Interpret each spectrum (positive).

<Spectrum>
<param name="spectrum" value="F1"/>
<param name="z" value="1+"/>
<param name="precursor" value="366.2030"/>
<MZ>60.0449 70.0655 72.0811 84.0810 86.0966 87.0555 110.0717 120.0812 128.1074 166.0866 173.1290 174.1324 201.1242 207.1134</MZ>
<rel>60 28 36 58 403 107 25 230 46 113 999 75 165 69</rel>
<annotation>"C2H6NO+" "" "" "C5H10N+" "C5H12N+" "C3H7N2O+" "" "C8H10N+" "C7H14NO+" "C9H12NO2+" "C8H17N2O2+" "" "C9H17N2O3+" "C11H15N2O2+"</annotation>
</Spectrum>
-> [M+H]+ of C18H27N3O5; a weak lead is Ser-Leu-Phe, CC(C)CC(NC(=O)C(N)CO)C(=O)NC(Cc1ccccc1)C(=O)O or something close to it. Class: Polypeptides. Eluted at 2.5 min.
Possible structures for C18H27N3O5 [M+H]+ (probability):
Ser-Leu-Phe, CC(C)CC(NC(=O)C(N)CO)C(=O)NC(Cc1ccccc1)C(=O)O: 26%
Ser-Ile-Phe, CCC(C)C(NC(=O)C(N)CO)C(=O)NC(Cc1ccccc1)C(=O)O: 7%
none of these: 67%

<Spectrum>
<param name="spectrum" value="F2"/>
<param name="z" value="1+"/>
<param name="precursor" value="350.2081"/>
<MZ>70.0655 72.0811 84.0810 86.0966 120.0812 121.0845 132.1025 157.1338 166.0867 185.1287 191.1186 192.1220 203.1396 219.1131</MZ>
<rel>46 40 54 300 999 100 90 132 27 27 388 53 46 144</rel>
<annotation>"C4H8N+" "" "C5H10N+" "C5H12N+" "C8H10N+" "" "C6H14NO2+" "C8H17N2O+" "" "" "C11H15N2O+" "" "C9H19N2O3+" "C12H15N2O2+"</annotation>
</Spectrum>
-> [M+H]+ of C18H27N3O4; a weak lead is Ala-Phe-Ile, CCC(C)C(NC(=O)C(Cc1ccccc1)NC(=O)C(C)N)C(=O)O or something close to it. Eluted at 2.5 min.
Possible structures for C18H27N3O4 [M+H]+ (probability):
Ala-Phe-Leu, CC(C)CC(NC(=O)C(Cc1ccccc1)NC(=O)C(C)N)C(=O)O: 16%
Ala-Phe-Ile, CCC(C)C(NC(=O)C(Cc1ccccc1)NC(=O)C(C)N)C(=O)O: 12%
none of these: 72%

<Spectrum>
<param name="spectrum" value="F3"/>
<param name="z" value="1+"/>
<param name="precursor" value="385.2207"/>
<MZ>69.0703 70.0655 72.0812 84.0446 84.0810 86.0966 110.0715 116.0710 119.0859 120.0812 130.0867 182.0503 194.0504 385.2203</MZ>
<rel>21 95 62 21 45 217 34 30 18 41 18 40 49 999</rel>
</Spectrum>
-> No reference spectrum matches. No confident formula. Fragments with one fitting formula: 130.0867 C6H12NO2+, 120.0812 C8H10N+, 119.0859 C9H11+, 116.0710 C5H10NO2+, 110.0715 C5H8N3+, 86.0966 C5H12N+, 84.0810 C5H10N+, 84.0446 C4H6NO+, 72.0812 C4H10N+, 70.0655 C4H8N+, 69.0703 C5H9+. Commonly read as 120.0812 (phenylalanine immonium), 110.0715 (histidine immonium), 86.0966 (leucine or isoleucine immonium), though other structures fit. Eluted at 2.5 min.

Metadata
Organism: Mus musculus
Instrument: Q-Exactive
Study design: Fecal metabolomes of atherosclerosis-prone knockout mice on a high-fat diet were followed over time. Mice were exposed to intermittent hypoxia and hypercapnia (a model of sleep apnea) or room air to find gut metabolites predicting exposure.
Sample: material: feces
Project: assorted dataset
MassIVE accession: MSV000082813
